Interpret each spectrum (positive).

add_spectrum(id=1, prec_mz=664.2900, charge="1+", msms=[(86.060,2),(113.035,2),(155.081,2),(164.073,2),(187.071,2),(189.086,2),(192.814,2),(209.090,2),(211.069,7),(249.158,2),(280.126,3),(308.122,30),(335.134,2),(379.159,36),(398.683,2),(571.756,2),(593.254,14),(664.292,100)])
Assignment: C27H43N7NaO11+; most likely C27H43N7O11 as [M+Na]+. No structure assigned. This ion alone may not settle the call. Estimated probability 0.86. It comes off at 0.6 min.
Annotated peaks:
- 86.060 C4H8NO+
- 113.035 C4H5N2O2+
- 155.081 C7H11N2O2+
- 209.090 C8H14N2NaO3+
- 211.069 C7H12N2NaO4+
- 664.292 C27H43N7NaO11+ precursor

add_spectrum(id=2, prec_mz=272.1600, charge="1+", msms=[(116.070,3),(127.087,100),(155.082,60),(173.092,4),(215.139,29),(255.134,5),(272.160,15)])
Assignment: [M+H]+ of C12H21N3O4; probably Gly-Pro-Val, CC(C)C(NC(=O)C1CCCN1C(=O)CN)C(=O)O or a near isomer. Likely class: Polypeptides. Estimated probability 0.74. It comes off at 0.6 min.
Annotated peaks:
- 127.087 C6H11N2O+
- 155.082 C7H11N2O2+
- 215.139 C10H19N2O3+ loss of C2H3NO
- 255.134 C12H19N2O4+ loss of NH3
- 272.160 C12H22N3O4+ precursor
Chance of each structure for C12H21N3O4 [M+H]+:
- Gly-Pro-Val, CC(C)C(NC(=O)C1CCCN1C(=O)CN)C(=O)O, p=0.74
- other, p=0.26

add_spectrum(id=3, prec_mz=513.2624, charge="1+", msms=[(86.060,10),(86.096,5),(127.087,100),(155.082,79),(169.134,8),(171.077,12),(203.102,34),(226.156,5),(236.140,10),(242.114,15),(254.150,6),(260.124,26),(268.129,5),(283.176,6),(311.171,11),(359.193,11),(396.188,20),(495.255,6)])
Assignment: Fragments with one fitting formula: 171.077 C7H11N2O3+, 169.134 C9H17N2O+, 155.082 C7H11N2O2+, 127.087 C6H11N2O+, 86.060 C4H8NO+. It comes off at 0.6 min.

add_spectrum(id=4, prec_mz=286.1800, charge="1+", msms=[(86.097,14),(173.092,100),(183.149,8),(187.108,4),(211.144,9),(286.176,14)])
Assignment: Fragments with one fitting formula: 86.097 C5H12N+. It comes off at 0.8 min.

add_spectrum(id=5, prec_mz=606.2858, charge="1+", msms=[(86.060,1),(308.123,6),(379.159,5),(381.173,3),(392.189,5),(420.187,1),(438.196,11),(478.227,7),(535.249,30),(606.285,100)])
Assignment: Ion formula probably C25H41N7NaO9+. Estimated probability 0.60. It comes off at 0.8 min.

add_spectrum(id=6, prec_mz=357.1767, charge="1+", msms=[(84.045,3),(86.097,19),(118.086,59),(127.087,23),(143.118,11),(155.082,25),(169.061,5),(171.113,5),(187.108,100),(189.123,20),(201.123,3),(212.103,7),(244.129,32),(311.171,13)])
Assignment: Ion formula probably C15H25N4O6+. Estimated probability 0.70. It comes off at 1.0 min.
Annotated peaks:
- 86.097 C5H12N+
- 118.086 C5H12NO2+
- 127.087 C6H11N2O+
- 143.118 C7H15N2O+
- 155.082 C7H11N2O2+
- 169.061 C7H9N2O3+
- 171.113 C8H15N2O2+
- 187.108 C8H15N2O3+
- 189.123 C8H17N2O3+
- 212.103 C9H14N3O3+
- 244.129 C10H18N3O4+
- 311.171 C14H23N4O4+ loss of CH2O2

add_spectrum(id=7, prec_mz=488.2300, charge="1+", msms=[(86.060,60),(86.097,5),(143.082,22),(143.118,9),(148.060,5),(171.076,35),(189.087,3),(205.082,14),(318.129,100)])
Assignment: Fragments with one fitting formula: 171.076 C7H11N2O3+, 143.118 C7H15N2O+, 143.082 C6H11N2O2+, 86.060 C4H8NO+. It comes off at 1.1 min.

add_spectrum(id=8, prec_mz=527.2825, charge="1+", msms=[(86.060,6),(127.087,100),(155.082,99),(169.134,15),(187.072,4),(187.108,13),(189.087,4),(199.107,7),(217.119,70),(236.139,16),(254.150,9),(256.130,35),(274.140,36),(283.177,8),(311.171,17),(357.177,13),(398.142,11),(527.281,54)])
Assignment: C23H39N6O8+; most likely C23H38N6O8 as [M+H]+. No structure assigned. Likely class: Polypeptides. Estimated probability 0.90. It comes off at 1.3 min.
Annotated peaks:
- 86.060 C4H8NO+
- 127.087 C6H11N2O+
- 155.082 C7H11N2O2+
- 169.134 C9H17N2O+
- 187.108 C8H15N2O3+
- 199.107 C9H15N2O3+
- 236.139 C12H18N3O2+
- 254.150 C12H20N3O3+
- 256.130 C11H18N3O4+
- 274.140 C11H20N3O5+
- 283.177 C13H23N4O3+
- 357.177 C15H25N4O6+
- 398.142 C16H22N4O8+•
- 527.281 C23H39N6O8+ precursor
Chance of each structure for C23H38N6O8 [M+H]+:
- CC(C)C(NC(=O)C1CCCN1C(=O)CN)C(=O)NCC(=O)N1CCCC1C(=O)NC(C(=O)O)C(C)O (in silico), p=0.11
- other, p=0.89

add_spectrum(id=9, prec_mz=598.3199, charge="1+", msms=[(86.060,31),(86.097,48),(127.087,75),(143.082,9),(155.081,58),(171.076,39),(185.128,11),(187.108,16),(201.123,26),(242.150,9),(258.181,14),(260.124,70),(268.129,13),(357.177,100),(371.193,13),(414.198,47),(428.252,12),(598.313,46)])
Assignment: C26H44N7O9+; most likely C26H43N7O9 as [M+H]+. No structure assigned. Likely class: Polypeptides. Estimated probability 0.83. It comes off at 1.6 min.
Annotated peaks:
- 86.060 C4H8NO+
- 86.097 C5H12N+
- 127.087 C6H11N2O+
- 143.082 C6H11N2O2+
- 155.081 C7H11N2O2+
- 171.076 C7H11N2O3+
- 185.128 C9H17N2O2+
- 187.108 C8H15N2O3+
- 201.123 C9H17N2O3+
- 242.150 C11H20N3O3+
- 258.181 C12H24N3O3+
- 260.124 C10H18N3O5+
- 268.129 C12H18N3O4+
- 357.177 C15H25N4O6+
- 371.193 C16H27N4O6+
- 414.198 C17H28N5O7+
- 428.252 C19H34N5O6+
- 598.313 C26H44N7O9+ precursor

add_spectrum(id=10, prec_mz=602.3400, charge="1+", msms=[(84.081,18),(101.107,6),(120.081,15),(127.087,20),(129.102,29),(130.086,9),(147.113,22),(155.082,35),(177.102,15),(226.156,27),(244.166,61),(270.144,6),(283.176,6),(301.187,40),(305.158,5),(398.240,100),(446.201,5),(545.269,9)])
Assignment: Fragments with one fitting formula: 155.082 C7H11N2O2+, 147.113 C6H15N2O2+, 130.086 C6H12NO2+, 127.087 C6H11N2O+, 120.081 C8H10N+, 101.107 C5H13N2+, 84.081 C5H10N+. Commonly read as 120.081 (phenylalanine immonium), 84.081 (lysine or pipecolate immonium), though other structures fit. It comes off at 1.7 min.

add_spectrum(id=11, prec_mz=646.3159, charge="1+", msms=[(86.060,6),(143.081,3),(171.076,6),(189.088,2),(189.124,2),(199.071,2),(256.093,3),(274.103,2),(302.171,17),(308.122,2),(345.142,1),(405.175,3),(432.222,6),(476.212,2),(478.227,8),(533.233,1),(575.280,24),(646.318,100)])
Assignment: Ion formula probably C28H45N7NaO9+. This ion alone may not settle the call. Estimated probability 0.58. It comes off at 1.8 min.
Annotated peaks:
- 86.060 C4H8NO+
- 143.081 C6H11N2O2+
- 171.076 C7H11N2O3+
- 189.124 C8H17N2O3+
- 646.318 C28H45N7NaO9+ precursor

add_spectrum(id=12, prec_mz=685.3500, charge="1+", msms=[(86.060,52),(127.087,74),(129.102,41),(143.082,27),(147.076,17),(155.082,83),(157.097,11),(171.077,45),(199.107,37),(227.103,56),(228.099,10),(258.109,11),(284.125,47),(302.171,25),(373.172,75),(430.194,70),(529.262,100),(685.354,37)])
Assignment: Ion formula probably C29H49N8O11+. Estimated probability 0.67. It comes off at 1.8 min.
Annotated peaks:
- 86.060 C4H8NO+
- 127.087 C6H11N2O+
- 129.102 C6H13N2O+
- 143.082 C6H11N2O2+
- 147.076 C5H11N2O3+
- 155.082 C7H11N2O2+
- 157.097 C7H13N2O2+
- 171.077 C7H11N2O3+
- 199.107 C9H15N2O3+
- 227.103 C10H15N2O4+
- 228.099 C10H10N7+
- 430.194 C17H28N5O8+
- 529.262 C22H37N6O9+
- 685.354 C29H49N8O11+ precursor

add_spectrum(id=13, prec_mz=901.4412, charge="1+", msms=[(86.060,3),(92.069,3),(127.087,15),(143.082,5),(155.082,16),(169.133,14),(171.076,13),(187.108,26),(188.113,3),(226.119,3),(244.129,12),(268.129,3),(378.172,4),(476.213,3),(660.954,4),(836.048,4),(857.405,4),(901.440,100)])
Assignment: Fragments with one fitting formula: 171.076 C7H11N2O3+, 155.082 C7H11N2O2+, 143.082 C6H11N2O2+, 127.087 C6H11N2O+, 86.060 C4H8NO+. It comes off at 2.0 min.

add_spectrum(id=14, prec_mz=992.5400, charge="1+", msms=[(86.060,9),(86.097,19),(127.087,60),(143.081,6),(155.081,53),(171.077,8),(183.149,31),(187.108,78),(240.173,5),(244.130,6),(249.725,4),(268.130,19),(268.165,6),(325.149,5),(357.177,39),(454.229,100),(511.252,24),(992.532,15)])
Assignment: Fragments with one fitting formula: 155.081 C7H11N2O2+, 143.081 C6H11N2O2+, 127.087 C6H11N2O+, 86.097 C5H12N+, 86.060 C4H8NO+. Commonly read as 86.097 (leucine or isoleucine immonium), though other structures fit. It comes off at 2.2 min.

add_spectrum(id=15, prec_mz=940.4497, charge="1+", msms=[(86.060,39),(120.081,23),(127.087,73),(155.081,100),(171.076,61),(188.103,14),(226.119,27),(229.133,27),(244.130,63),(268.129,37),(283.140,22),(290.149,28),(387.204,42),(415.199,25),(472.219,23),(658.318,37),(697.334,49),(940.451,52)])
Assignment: Fragments with one fitting formula: 171.076 C7H11N2O3+, 127.087 C6H11N2O+, 120.081 C8H10N+, 86.060 C4H8NO+. Commonly read as 120.081 (phenylalanine immonium), though other structures fit. It comes off at 2.3 min.

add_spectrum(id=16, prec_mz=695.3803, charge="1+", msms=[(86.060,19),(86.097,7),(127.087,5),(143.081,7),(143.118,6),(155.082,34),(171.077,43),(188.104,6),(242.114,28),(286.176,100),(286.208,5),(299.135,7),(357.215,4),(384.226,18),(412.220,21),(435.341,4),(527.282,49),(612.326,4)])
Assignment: Fragments with one fitting formula: 171.077 C7H11N2O3+, 155.082 C7H11N2O2+, 143.118 C7H15N2O+, 143.081 C6H11N2O2+, 127.087 C6H11N2O+, 86.097 C5H12N+, 86.060 C4H8NO+. It comes off at 2.5 min.

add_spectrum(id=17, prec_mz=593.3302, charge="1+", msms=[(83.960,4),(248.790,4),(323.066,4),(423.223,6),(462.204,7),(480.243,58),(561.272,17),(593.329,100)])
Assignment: Ion formula probably C26H46N6NaO8+. This ion alone may not settle the call. Estimated probability 0.60. It comes off at 2.7 min.
Annotated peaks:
- 480.243 C20H35N5NaO7+
- 593.329 C26H46N6NaO8+ precursor

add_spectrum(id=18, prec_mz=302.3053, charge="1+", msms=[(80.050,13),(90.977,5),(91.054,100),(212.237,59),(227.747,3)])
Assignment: Fragments with one fitting formula: 91.054 C7H7+, 80.050 C5H6N+. Commonly read as 91.054 (benzyl or tropylium), though other structures fit. Tentative formulas, best first: C18H40NO2+ 0.73. It comes off at 5.2 min.

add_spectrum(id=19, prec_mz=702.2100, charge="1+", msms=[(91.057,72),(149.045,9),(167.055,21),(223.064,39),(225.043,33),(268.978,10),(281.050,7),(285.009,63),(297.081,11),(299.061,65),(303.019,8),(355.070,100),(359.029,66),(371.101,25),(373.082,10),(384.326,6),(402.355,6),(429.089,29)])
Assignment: Likely siloxane background ion. Estimated probability 0.95. It comes off at 6.0 min.

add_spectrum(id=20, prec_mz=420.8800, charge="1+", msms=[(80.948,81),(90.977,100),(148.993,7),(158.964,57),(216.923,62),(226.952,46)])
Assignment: Likely inorganic or metal-containing ion. Estimated probability 0.80. It comes off at 7.7 min.

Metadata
Species: Bacillus amyloliquefaciens
Mass spectrometer: Q Exactive
Time: 48 h
Strain: FZB42
Treatment: monoculture
Medium: King's B agar
Dataset: PCL1606-amyloliquefaciens defin
